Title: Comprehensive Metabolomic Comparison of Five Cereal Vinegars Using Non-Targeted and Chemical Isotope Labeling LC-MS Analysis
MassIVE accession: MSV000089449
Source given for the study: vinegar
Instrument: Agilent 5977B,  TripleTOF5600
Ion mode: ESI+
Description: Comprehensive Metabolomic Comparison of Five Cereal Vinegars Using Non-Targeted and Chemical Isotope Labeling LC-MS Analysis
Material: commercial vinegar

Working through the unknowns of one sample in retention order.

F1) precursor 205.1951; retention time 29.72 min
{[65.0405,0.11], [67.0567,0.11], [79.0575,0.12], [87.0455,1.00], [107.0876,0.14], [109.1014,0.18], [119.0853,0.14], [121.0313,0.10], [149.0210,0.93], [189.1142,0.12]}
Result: Ion formula probably C15H25+. This spectrum alone may not be enough to confirm it. Some main peaks are unassigned, so the spectrum may be mixed.

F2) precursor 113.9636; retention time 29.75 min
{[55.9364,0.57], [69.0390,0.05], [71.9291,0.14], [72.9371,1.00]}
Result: Reads as inorganic or metal-containing ion. Estimated probability 0.80.

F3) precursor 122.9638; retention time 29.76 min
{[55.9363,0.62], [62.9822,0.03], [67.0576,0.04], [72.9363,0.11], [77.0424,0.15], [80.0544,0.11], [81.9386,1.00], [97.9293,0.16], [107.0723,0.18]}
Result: Reads as inorganic or metal-containing ion. Estimated probability 0.80.

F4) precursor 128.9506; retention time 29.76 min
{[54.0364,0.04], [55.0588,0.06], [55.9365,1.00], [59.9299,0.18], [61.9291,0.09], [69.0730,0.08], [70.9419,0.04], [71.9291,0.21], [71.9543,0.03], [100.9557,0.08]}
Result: Reads as inorganic or metal-containing ion. Estimated probability 0.80.

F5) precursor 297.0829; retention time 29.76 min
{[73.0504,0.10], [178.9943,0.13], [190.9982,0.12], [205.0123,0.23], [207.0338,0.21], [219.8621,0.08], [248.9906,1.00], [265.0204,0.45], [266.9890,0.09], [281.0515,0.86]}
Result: Reads as siloxane background ion. Estimated probability 0.95.

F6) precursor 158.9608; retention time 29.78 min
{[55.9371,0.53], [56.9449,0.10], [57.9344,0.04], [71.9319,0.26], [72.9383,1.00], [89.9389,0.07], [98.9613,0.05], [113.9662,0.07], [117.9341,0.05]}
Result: Reads as inorganic or metal-containing ion. Estimated probability 0.80.

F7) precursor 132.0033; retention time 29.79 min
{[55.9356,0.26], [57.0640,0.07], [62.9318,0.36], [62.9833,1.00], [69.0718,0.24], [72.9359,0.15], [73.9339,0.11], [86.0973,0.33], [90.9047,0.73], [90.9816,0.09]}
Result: Reads as inorganic or metal-containing ion. Estimated probability 0.80.

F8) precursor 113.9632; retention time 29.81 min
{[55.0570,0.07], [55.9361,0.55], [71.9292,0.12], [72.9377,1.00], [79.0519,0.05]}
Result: Reads as inorganic or metal-containing ion. Estimated probability 0.80.

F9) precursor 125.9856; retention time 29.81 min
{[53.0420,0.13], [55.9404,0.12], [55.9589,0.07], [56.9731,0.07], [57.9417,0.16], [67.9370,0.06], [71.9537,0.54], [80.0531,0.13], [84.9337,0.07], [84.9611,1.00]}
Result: Reads as inorganic or metal-containing ion. Estimated probability 0.80.

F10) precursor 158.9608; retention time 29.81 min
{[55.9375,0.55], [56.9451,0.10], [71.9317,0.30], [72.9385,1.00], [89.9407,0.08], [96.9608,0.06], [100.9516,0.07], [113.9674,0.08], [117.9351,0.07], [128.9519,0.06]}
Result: Reads as inorganic or metal-containing ion. Estimated probability 0.80.

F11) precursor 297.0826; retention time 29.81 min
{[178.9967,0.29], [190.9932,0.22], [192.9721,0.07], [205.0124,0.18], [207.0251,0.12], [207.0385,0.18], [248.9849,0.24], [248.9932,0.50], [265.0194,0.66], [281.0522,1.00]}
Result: Reads as siloxane background ion. Estimated probability 0.95.

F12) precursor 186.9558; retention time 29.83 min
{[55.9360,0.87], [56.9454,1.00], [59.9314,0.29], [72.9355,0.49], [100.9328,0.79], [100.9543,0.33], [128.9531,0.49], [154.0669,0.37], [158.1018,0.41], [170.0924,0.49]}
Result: Reads as inorganic or metal-containing ion. Estimated probability 0.80.

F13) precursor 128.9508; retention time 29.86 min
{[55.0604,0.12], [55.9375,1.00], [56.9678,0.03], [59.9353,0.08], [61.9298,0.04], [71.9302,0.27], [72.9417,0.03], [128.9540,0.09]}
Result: Reads as inorganic or metal-containing ion. Estimated probability 0.80.

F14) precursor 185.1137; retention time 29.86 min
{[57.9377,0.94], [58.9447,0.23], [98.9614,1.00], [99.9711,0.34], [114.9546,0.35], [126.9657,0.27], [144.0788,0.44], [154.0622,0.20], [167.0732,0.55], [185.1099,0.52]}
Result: Reads as inorganic or metal-containing ion. Estimated probability 0.80.

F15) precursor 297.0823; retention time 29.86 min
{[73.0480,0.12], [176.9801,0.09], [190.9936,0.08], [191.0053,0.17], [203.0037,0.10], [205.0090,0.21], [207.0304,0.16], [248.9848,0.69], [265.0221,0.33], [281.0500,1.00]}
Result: Reads as siloxane background ion. Estimated probability 0.95.

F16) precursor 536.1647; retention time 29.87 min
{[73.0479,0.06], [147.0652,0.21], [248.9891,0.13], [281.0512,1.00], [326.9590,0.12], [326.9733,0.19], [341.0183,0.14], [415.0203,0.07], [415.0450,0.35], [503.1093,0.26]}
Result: Reads as siloxane background ion. Estimated probability 0.95.

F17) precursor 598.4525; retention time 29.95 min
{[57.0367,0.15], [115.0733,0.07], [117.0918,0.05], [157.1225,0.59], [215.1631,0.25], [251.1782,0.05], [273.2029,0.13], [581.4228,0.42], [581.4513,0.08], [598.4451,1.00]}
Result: By mass alone: 117.0918 C6H13O2+.

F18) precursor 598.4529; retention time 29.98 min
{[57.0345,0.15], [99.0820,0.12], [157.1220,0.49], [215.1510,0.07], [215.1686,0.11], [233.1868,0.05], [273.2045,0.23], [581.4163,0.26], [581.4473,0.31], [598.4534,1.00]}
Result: The ion is C30H64NO10+. This scan alone may not settle the call. Estimated probability 0.96.
Assigned peaks: 598.4534 = precursor | 273.2045 = C15H29O4+ | 215.1686 = C15H21N+• | 157.1220 = C9H17O2+ | 57.0345 = C3H5O+

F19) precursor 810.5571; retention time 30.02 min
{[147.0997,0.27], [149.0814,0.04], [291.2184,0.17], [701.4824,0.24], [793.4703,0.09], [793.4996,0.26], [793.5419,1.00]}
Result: Ion formula probably C41H80NO14+. This scan alone may not settle the call.

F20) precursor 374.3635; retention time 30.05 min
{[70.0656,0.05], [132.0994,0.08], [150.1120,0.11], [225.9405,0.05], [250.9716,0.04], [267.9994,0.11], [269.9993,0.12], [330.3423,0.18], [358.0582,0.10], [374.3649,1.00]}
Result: By mass alone: 150.1120 C6H16NO3+, 70.0656 C4H8N+.

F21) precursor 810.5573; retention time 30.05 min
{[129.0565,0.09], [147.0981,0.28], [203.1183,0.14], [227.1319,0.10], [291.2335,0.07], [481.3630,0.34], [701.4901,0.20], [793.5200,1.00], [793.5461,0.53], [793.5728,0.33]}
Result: Ion formula probably C41H80NO14+. This scan alone may not settle the call.

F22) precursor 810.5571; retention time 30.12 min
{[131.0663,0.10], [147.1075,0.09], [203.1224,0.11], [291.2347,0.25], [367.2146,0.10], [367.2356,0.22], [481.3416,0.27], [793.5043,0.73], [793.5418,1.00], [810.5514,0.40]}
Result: Ion formula probably C41H80NO14+. This scan alone may not settle the call.

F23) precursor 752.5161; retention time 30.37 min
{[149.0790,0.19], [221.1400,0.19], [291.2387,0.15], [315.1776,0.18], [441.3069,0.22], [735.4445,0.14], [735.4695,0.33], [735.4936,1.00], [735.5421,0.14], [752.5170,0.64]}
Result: Ion formula probably C38H74NO13+. This scan alone may not settle the call.

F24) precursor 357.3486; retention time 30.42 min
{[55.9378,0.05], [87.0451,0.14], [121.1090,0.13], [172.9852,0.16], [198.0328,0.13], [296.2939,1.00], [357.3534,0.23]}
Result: C21H45N2O2+; most likely C21H44N2O2 as [M+H]+. No structure assigned. Estimated probability 0.84.
Assigned peaks: 296.2939 = C19H38NO+ loss of C2H7NO | 87.0451 = C4H7O2+
Ranked candidates for C21H44N2O2 [M+H]+: 39% 3-(hexadecanoylamino)-N,N-dimethylpropan-1-amine oxide, CCCCCCCCCCCCCCCC(=O)NCCC[N+](C)(C)[O-] | 61% other

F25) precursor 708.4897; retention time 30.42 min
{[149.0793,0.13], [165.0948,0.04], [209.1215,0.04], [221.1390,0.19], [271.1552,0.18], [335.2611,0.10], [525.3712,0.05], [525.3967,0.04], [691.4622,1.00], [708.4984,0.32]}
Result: C36H70NO12+; most likely C36H66O12 as [M+NH4]+. No structure assigned. Estimated probability 0.86.
Assigned peaks: 708.4984 = precursor | 691.4622 = C36H67O12+ loss of NH3 | 271.1552 = C14H23O5+ | 221.1390 = C10H21O5+

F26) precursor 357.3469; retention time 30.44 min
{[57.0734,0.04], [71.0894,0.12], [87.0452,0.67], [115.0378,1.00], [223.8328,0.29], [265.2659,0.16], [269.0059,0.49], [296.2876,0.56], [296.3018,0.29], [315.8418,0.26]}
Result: The ion is C21H45N2O2+. This scan alone may not settle the call. Some main peaks are unassigned, so the spectrum may be mixed.

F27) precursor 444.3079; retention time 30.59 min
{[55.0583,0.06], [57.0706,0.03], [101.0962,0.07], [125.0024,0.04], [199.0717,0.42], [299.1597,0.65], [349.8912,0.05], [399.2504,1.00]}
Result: Ion formula probably C20H47NO7P+. This scan alone may not settle the call.

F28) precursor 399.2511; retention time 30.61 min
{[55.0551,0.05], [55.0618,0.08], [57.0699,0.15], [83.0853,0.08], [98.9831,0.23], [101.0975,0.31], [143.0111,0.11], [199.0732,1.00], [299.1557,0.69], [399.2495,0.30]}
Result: [M+H]+ of C18H39O7P, probably Tri(butoxyethyl)phosphate, CCCCOCCOP(=O)(OCCOCCCC)OCCOCCCC. Class: Organic phosphoric acids and derivatives. Estimated probability 0.89.
Assigned peaks: 399.2495 = precursor | 199.0732 = C6H16O5P+ | 143.0111 = C2H8O5P+ | 83.0853 = C6H11+ | 57.0699 = C4H9+ | 55.0551 = C4H7+
Ranked candidates for C18H39O7P [M+H]+: 89% Tri(butoxyethyl)phosphate, CCCCOCCOP(=O)(OCCOCCCC)OCCOCCCC | 11% other

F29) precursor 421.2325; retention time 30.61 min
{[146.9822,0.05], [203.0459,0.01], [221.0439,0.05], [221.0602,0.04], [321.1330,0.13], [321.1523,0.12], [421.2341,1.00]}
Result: Ion formula probably C18H39NaO7P+.

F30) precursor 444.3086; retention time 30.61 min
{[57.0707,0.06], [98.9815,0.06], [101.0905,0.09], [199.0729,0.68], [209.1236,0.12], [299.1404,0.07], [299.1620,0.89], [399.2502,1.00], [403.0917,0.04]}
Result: C20H47NO7P+; most likely C20H43O7P as [M+NH4]+. No structure assigned. This scan alone may not settle the call. Estimated probability 0.80.
Assigned peaks: 399.2502 = C18H40O7P+ loss of C2H7N | 299.1620 = C12H28O6P+ | 199.0729 = C6H16O5P+ | 57.0707 = C4H9+
